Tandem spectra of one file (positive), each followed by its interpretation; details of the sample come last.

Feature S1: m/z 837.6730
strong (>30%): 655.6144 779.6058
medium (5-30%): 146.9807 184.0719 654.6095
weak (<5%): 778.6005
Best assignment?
The ion is C47H95N2NaO6P+. RT 3893 s.
Peak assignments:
- 654.6095 C42H81NNaO2+
- 146.9807 C2H5NaO4P+

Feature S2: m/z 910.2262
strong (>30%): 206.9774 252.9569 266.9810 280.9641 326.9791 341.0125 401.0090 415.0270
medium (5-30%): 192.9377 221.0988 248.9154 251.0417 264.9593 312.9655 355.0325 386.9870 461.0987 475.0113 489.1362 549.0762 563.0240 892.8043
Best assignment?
Reads as siloxane background ion. A better scan would help confirm this. RT 3912 s.

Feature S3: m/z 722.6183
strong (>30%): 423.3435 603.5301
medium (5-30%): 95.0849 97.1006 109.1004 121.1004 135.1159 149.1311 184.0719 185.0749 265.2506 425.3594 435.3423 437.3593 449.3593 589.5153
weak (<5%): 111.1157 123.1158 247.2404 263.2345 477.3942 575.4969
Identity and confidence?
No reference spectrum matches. Formula: undetermined. Low-mass fragments fit 149.1311 C11H17+, 135.1159 C10H15+, 121.1004 C9H13+, 109.1004 C8H13+, 97.1006 C7H13+, 95.0849 C7H11+. RT 3914 s.

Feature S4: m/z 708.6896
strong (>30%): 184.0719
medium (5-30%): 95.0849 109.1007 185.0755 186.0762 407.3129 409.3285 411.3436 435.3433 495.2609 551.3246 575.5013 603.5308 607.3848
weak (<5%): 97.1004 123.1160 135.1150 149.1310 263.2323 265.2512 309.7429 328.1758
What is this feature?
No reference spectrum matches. Formula: undetermined. Low-mass fragments fit 109.1007 C8H13+, 95.0849 C7H11+. RT 3920 s.

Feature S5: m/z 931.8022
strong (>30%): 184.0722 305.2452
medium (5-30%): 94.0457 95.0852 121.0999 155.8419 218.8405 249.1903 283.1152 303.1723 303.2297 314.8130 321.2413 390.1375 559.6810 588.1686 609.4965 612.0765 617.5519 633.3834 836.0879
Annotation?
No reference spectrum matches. Formula: undetermined. Low-mass fragments fit 121.0999 C9H13+, 95.0852 C7H11+. RT 3924 s.

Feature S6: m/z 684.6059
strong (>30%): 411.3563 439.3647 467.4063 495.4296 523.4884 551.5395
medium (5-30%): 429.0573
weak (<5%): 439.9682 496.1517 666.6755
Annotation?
The ion is C41H82NO6+. RT 3927 s.

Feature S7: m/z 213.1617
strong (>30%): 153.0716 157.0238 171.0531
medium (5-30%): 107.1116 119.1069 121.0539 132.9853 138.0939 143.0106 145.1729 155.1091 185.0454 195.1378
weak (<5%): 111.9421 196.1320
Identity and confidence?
The ion is C16H21+. A better scan would help confirm this. Much of the strong signal is not assigned to this ion. RT 3932 s.

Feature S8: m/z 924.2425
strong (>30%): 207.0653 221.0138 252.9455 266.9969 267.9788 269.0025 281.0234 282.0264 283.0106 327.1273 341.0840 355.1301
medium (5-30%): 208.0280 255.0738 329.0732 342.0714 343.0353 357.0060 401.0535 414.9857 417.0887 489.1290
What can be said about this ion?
Reads as siloxane background ion. A better scan would help confirm this. RT 3942 s.

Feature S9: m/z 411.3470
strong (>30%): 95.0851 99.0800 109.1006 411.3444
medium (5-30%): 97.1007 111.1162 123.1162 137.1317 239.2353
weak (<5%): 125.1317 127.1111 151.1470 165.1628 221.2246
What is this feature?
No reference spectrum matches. Formula: undetermined. Low-mass fragments fit 151.1470 C11H19+, 137.1317 C10H17+, 123.1162 C9H15+, 111.1162 C8H15+, 109.1006 C8H13+, 99.0800 C6H11O+, 97.1007 C7H13+, 95.0851 C7H11+. RT 3945 s.

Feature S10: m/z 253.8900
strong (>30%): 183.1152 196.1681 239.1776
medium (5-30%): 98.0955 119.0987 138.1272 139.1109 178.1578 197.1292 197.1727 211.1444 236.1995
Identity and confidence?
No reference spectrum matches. Formula: undetermined. RT 3946 s.

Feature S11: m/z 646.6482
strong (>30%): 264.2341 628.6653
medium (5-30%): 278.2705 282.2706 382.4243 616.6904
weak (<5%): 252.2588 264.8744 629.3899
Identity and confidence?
Reads as inorganic or metal-containing ion. RT 3954 s.

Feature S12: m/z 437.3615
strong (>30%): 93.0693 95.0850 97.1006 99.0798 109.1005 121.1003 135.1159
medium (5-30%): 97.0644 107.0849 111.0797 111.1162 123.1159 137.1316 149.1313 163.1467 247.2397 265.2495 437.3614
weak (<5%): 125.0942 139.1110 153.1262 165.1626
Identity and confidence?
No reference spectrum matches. Formula: undetermined. Low-mass fragments fit 163.1467 C12H19+, 149.1313 C11H17+, 137.1316 C10H17+, 135.1159 C10H15+, 123.1159 C9H15+, 121.1003 C9H13+, 111.1162 C8H15+, 111.0797 C7H11O+, 109.1005 C8H13+, 107.0849 C8H11+, 99.0798 C6H11O+, 97.1006 C7H13+, 97.0644 C6H9O+, 95.0850 C7H11+, 93.0693 C7H9+. RT 3954 s.

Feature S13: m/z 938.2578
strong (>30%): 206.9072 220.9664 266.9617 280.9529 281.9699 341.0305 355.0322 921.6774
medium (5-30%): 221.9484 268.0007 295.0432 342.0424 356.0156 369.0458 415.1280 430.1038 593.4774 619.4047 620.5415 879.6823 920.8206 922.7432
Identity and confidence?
Reads as siloxane background ion. A better scan would help confirm this. RT 3967 s.

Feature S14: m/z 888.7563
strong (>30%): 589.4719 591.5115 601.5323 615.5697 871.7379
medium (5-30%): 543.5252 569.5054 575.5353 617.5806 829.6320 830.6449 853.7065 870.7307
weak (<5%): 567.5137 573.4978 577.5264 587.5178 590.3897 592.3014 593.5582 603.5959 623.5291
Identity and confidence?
Best ion formula, uncertain: C55H102NO7+. A better scan would help confirm this. RT 3976 s.

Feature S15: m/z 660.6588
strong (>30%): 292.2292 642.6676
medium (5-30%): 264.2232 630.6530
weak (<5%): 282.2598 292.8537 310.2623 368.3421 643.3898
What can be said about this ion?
Best ion formula, uncertain: C44H86NO2+. A better scan would help confirm this. Much of the strong signal is not assigned to this ion. RT 3991 s.

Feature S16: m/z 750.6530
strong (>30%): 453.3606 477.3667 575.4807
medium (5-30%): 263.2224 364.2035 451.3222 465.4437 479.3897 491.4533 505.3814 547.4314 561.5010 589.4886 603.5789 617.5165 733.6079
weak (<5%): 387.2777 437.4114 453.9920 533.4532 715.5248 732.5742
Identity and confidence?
The ion is C46H88NO6+. A better scan would help confirm this. Much of the strong signal is not assigned to this ion. RT 3994 s.

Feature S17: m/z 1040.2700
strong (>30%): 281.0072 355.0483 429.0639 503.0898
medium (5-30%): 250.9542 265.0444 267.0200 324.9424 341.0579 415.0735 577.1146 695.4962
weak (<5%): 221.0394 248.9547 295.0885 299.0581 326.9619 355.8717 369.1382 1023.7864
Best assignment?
Reads as siloxane background ion. A better scan would help confirm this. RT 4031 s.

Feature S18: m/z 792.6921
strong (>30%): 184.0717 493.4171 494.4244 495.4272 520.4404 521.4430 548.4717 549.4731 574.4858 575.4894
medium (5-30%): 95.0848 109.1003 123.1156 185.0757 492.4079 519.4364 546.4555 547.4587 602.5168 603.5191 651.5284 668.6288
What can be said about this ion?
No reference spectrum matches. Formula: undetermined. Low-mass fragments fit 123.1156 C9H15+, 109.1003 C8H13+, 95.0848 C7H11+. RT 4033 s.

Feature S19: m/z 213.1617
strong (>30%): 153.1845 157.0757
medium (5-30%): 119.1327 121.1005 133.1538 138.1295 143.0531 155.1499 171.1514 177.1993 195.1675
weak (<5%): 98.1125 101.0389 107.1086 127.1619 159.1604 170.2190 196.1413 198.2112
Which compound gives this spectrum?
The ion is C16H21+. A better scan would help confirm this. Much of the strong signal is not assigned to this ion. RT 4041 s.

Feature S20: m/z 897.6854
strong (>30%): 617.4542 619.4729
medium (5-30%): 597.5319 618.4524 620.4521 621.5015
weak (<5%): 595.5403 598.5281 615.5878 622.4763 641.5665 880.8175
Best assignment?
The ion is C57H94NaO6+. A better scan would help confirm this. RT 4043 s.

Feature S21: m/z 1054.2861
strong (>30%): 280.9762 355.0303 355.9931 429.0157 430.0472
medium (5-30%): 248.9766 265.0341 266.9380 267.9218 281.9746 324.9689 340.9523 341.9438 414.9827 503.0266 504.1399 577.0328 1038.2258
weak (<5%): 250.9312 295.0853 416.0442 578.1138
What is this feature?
Reads as siloxane background ion. A better scan would help confirm this. RT 4048 s.

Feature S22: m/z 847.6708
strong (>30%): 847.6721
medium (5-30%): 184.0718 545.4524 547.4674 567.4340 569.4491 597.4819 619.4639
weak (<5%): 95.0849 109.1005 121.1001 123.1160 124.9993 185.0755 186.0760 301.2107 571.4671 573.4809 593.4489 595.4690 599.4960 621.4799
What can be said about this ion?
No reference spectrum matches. Formula: undetermined. Low-mass fragments fit 121.1001 C9H13+, 109.1005 C8H13+, 95.0849 C7H11+. RT 4065 s.

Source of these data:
Species: Mus musculus
Sample: method: LC-MS/MS lipidomics, HSS T3 column, Velos Orbitrap, positive mode; material: lung; strain: C57BL/6J
Title: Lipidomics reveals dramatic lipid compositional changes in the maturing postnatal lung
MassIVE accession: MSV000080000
